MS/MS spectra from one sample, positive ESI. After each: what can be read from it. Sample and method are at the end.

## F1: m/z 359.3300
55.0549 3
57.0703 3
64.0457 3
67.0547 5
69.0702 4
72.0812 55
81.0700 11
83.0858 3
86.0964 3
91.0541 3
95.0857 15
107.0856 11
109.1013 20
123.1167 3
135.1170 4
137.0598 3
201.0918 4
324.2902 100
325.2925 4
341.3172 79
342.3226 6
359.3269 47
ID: Small ions: 109.1013 C8H13+, 107.0856 C8H11+, 95.0857 C7H11+, 81.0700 C6H9+, 72.0812 C4H10N+. It comes off at 281 s.

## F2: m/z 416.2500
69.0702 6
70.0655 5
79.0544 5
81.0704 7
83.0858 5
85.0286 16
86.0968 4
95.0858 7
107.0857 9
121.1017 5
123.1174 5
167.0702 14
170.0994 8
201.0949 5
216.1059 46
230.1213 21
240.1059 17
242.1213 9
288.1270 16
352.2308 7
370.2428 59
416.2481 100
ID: Small ions: 123.1174 C9H15+, 121.1017 C9H13+, 107.0857 C8H11+, 95.0858 C7H11+, 86.0968 C5H12N+, 85.0286 C4H5O2+, 83.0858 C6H11+, 81.0704 C6H9+, 79.0544 C6H7+, 70.0655 C4H8N+, 69.0702 C5H9+. It comes off at 282 s.

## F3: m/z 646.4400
59.0497 86 C3H7O+
70.0654 25
72.0811 21
78.9569 3
84.0445 6
84.0810 7
85.0653 3
86.0966 46
87.1002 4
103.0754 18 C5H11O2+
110.0713 7
117.0910 14 C6H13O2+
120.0812 13
122.0857 3
129.1025 5
131.0706 100 C6H11O3+
132.0733 3
136.0763 6
196.2259 3
333.2371 3
ID: Tentative composition C30H64NO13+. A better scan would help confirm this. Estimated probability 0.66. It comes off at 283 s.

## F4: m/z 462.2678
75.0267 13 C3H7S+
81.0700 12 C6H9+
95.0857 11 C7H11+
105.0701 11 C8H9+
126.0221 100 C2H8NO3S+
133.1015 11 C10H13+
145.1010 12 C11H13+
147.1168 11 C11H15+
157.1011 16 C12H13+
159.1173 18 C12H15+
185.1329 13 C14H17+
199.1481 22 C15H19+
208.0644 25 C7H14NO4S+
209.1329 36 C16H17+
211.1482 12 C16H19+
213.1639 18 C16H21+
227.1439 36 C16H19O+
227.1793 16 C17H23+
241.1958 11 C18H25+
319.2425 43 C24H31+
337.2526 71 C24H33O+
462.2665 60 C26H40NO4S+ precursor
ID: Tentative composition C26H40NO4S+. Estimated probability 0.64. It comes off at 285 s.

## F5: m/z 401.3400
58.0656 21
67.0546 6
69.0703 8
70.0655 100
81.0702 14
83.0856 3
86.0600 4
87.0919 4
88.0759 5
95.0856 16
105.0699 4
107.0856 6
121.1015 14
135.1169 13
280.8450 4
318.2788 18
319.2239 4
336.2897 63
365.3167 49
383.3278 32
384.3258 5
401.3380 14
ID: Small ions: 135.1169 C10H15+, 121.1015 C9H13+, 107.0856 C8H11+, 95.0856 C7H11+, 88.0759 C4H10NO+, 81.0702 C6H9+, 70.0655 C4H8N+, 69.0703 C5H9+, 67.0546 C5H7+, 58.0656 C3H8N+. Often a marker: 70.0655 (proline immonium); isomers are possible. It comes off at 285 s.

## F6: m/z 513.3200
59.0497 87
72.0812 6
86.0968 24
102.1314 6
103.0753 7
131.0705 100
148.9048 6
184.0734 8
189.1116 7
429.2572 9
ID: Small ions: 131.0705 C6H11O3+, 103.0753 C5H11O2+, 86.0968 C5H12N+, 72.0812 C4H10N+, 59.0497 C3H7O+. It comes off at 285 s.

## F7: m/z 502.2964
81.0699 3 C6H9+
86.0966 3 C5H12N+
86.9816 2
124.8609 2
133.1017 4 C10H13+
148.0039 5
180.9330 3
292.8712 2
328.8933 3
341.0339 2
502.2960 100 C32H40NO4+ precursor
ID: Tentative composition C32H40NO4+. A better scan would help confirm this. Estimated probability 0.81. It comes off at 287 s.

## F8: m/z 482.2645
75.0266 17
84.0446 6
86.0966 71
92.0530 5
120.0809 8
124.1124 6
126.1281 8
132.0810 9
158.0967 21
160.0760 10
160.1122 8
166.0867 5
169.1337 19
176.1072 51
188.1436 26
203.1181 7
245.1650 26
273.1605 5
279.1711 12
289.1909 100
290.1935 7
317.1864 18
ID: Small ions: 169.1337 C9H17N2O+, 160.1122 C11H14N+, 158.0967 C11H12N+, 132.0810 C9H10N+, 126.1281 C8H16N+, 124.1124 C8H14N+, 120.0809 C8H10N+, 86.0966 C5H12N+, 84.0446 C4H6NO+. Often a marker: 86.0966 (leucine or isoleucine immonium); isomers are possible. Formula candidates: C27H36N3O5+, score 0.49. It comes off at 288 s.

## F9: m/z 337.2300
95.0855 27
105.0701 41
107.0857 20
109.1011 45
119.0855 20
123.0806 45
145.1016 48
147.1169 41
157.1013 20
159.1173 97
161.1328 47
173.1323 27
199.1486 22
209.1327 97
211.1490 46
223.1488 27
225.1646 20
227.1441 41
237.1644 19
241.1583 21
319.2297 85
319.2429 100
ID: Small ions: 173.1323 C13H17+, 161.1328 C12H17+, 159.1173 C12H15+, 147.1169 C11H15+, 145.1016 C11H13+, 123.0806 C8H11O+, 119.0855 C9H11+, 109.1011 C8H13+, 107.0857 C8H11+, 105.0701 C8H9+, 95.0855 C7H11+. It comes off at 288 s.

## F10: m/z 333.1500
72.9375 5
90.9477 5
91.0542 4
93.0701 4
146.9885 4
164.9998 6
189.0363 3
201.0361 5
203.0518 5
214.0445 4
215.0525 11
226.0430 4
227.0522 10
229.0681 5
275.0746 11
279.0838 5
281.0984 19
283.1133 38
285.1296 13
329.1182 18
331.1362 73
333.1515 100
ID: Small ions: 93.0701 C7H9+, 91.0542 C7H7+. It comes off at 289 s.

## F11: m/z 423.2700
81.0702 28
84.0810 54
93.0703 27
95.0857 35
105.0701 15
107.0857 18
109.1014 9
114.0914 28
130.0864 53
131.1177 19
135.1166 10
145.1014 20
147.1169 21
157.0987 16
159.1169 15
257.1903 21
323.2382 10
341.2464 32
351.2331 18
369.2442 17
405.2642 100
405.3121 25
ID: Small ions: 159.1169 C12H15+, 147.1169 C11H15+, 145.1014 C11H13+, 135.1166 C10H15+, 130.0864 C6H12NO2+, 114.0914 C6H12NO+, 109.1014 C8H13+, 107.0857 C8H11+, 105.0701 C8H9+, 95.0857 C7H11+, 93.0703 C7H9+, 84.0810 C5H10N+, 81.0702 C6H9+. Often a marker: 84.0810 (lysine or pipecolate immonium); isomers are possible. It comes off at 290 s.

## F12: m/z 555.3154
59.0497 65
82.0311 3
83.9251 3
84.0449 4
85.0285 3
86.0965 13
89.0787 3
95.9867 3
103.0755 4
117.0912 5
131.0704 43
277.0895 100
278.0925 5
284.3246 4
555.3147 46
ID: Small ions: 131.0704 C6H11O3+, 117.0912 C6H13O2+, 86.0965 C5H12N+, 59.0497 C3H7O+. It comes off at 292 s.

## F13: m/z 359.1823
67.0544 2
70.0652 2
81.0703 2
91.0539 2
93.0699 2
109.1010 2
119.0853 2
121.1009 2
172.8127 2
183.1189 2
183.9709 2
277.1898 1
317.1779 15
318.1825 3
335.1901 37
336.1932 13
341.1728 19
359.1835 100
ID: Tentative composition C19H28NaO5+. It comes off at 294 s.

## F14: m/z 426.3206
56.8932 3
81.0703 7 C6H9+
81.9931 3
93.0700 5 C7H9+
95.0858 5 C7H11+
105.0703 6 C8H9+
107.0857 6 C8H11+
121.1015 5 C9H13+
147.1171 5 C11H15+
159.1170 8 C12H15+
161.1316 4
199.1500 4
337.2519 14 C24H33O+
355.2639 100 C24H35O2+
356.2666 7
359.3578 4
373.2735 18 C24H37O3+
409.1836 7
ID: Tentatively Muricholic acid, CC(CCC(=O)O)C1CCC2C3C(O)C(O)C4CC(O)CCC4(C)C3CCC12C (C24H40O5, [M+NH4]+). Likely class: Steroids and steroid derivatives. Estimated probability 0.69. It comes off at 296 s.
Ranked candidates for C24H40O5 [M+NH4]+: Muricholic acid, CC(CCC(=O)O)C1CCC2C3C(O)C(O)C4CC(O)CCC4(C)C3CCC12C, p=0.69 | CC(CCC(=O)O)C1CCC2C3C(O)CC4CC(O)CCC4(C)C3C(O)CC12C, p=0.05 | none of these, p=0.26

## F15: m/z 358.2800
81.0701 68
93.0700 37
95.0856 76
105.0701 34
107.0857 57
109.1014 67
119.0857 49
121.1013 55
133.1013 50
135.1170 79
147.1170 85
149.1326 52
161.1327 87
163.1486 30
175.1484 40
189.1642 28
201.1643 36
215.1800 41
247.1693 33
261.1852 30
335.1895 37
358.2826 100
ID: Small ions: 149.1326 C11H17+, 147.1170 C11H15+, 135.1170 C10H15+, 133.1013 C10H13+, 121.1013 C9H13+, 119.0857 C9H11+, 109.1014 C8H13+, 107.0857 C8H11+, 105.0701 C8H9+, 95.0856 C7H11+, 93.0700 C7H9+, 81.0701 C6H9+. It comes off at 301 s.

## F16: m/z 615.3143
59.0496 14 C3H7O+
72.0811 4 C4H10N+
86.0966 11 C5H12N+
129.1027 2
131.0706 2
136.0764 2
146.0579 10 C7H9NNaO+
188.0685 4
190.0837 7 C9H13NNaO2+
202.0838 73 C10H13NNaO2+
203.0873 4
313.1521 100
314.1555 12
325.1526 32 C17H22N2NaO3+
615.3169 4 C33H44N4NaO6+ precursor
ID: [M+Na]+ of C33H44N4O6, probably Urobilinogen, CCC1=C(C)C(Cc2[nH]c(Cc3[nH]c(CC4NC(=O)C(C)=C4CC)c(C)c3CCC(=O)O)c(CCC(=O)O)c2C)NC1=O. Likely class: Tetrapyrroles and derivatives. Estimated probability 0.72. It comes off at 302 s.
Ranked candidates for C33H44N4O6 [M+Na]+: Urobilinogen, CCC1=C(C)C(Cc2[nH]c(Cc3[nH]c(CC4NC(=O)C(C)=C4CC)c(C)c3CCC(=O)O)c(CCC(=O)O)c2C)NC1=O, p=0.72 | CCC1=C(C)C(Cc2[nH]c(Cc3[nH]c(CC4NC(=O)C(CC)=C4C)c(C)c3CCC(=O)O)c(CCC(=O)O)c2C)NC1=O, p=0.08 | none of these, p=0.20

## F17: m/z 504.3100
86.0968 2 C5H12N+
148.0041 6 C2H7NNaO3S+
175.1476 2 C13H19+
337.8246 2
504.3119 100 C27H47NNaO4S+ precursor
ID: C27H47NNaO4S+; most likely C27H47NO4S as [M+Na]+. No structure assigned. This ion alone may not settle the call. Estimated probability 0.85. It comes off at 304 s.

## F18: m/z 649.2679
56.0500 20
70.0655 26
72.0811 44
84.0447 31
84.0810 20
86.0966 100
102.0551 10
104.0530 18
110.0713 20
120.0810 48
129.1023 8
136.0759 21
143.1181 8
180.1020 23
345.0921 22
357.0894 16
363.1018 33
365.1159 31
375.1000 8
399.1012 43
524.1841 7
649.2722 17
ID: Small ions: 143.1181 C7H15N2O+, 136.0759 C8H10NO+, 129.1023 C6H13N2O+, 120.0810 C8H10N+, 110.0713 C5H8N3+, 102.0551 C4H8NO2+, 86.0966 C5H12N+, 84.0810 C5H10N+, 84.0447 C4H6NO+, 72.0811 C4H10N+, 70.0655 C4H8N+, 56.0500 C3H6N+. Often a marker: 136.0759 (tyrosine immonium), 120.0810 (phenylalanine immonium), 110.0713 (histidine immonium); isomers are possible. It comes off at 304 s.

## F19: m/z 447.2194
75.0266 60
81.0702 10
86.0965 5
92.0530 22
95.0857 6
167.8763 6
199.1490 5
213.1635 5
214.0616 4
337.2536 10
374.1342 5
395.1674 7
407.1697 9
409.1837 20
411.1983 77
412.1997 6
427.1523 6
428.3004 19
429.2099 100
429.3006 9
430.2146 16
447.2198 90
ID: Precursor loses H2O to 429.2099, 2 H2O to 411.1983. Small ions: 95.0857 C7H11+, 86.0965 C5H12N+, 81.0702 C6H9+. Formula candidates: C25H35O5S+, score 0.30. It comes off at 305 s.

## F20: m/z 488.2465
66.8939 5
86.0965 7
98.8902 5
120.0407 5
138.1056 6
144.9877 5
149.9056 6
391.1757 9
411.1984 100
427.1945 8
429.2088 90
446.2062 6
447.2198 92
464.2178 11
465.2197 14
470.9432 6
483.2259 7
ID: Small ions: 86.0965 C5H12N+. Formula candidates: C27H38NO5S+, score 0.30. It comes off at 309 s.

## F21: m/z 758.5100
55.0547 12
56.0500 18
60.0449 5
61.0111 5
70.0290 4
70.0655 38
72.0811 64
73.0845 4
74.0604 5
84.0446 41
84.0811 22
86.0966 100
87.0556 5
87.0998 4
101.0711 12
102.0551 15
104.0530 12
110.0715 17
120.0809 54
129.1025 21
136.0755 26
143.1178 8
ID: Small ions: 143.1178 C7H15N2O+, 129.1025 C6H13N2O+, 120.0809 C8H10N+, 110.0715 C5H8N3+, 102.0551 C4H8NO2+, 101.0711 C4H9N2O+, 86.0966 C5H12N+, 84.0811 C5H10N+, 84.0446 C4H6NO+, 72.0811 C4H10N+, 70.0655 C4H8N+, 56.0500 C3H6N+, 55.0547 C4H7+. Often a marker: 120.0809 (phenylalanine immonium), 110.0715 (histidine immonium), 86.0966 (leucine or isoleucine immonium); isomers are possible. Formula candidates: C46H68N3O6+, score 0.08. It comes off at 309 s.

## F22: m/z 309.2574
81.0701 12 C6H9+
93.0700 5 C7H9+
95.0856 10 C7H11+
105.0698 9 C8H9+
107.0858 10 C8H11+
109.1012 9 C8H13+
121.1012 12 C9H13+
133.1016 5 C10H13+
145.1014 24 C11H13+
147.1168 13 C11H15+
149.1328 11 C11H17+
159.1170 13 C12H15+
161.1328 12 C12H17+
173.1322 4 C13H17+
199.1479 16 C15H19+
201.1644 14 C15H21+
213.1638 11 C16H21+
215.1800 5 C16H23+
227.1803 4 C17H23+
264.0191 10
282.0289 5
309.2576 100 C23H33+ precursor
ID: Ion formula C23H33+; adduct and structure open. A better scan would help confirm this. Estimated probability 0.95. It comes off at 310 s.

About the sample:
Organism: Mus musculus
Mass spectrometer: Q Exactive
Method: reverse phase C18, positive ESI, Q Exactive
Extract: methanol-water (1:1)
Data set: ABX 3D Mouse Plates 1-16
Tags: 3DMouse
Accession: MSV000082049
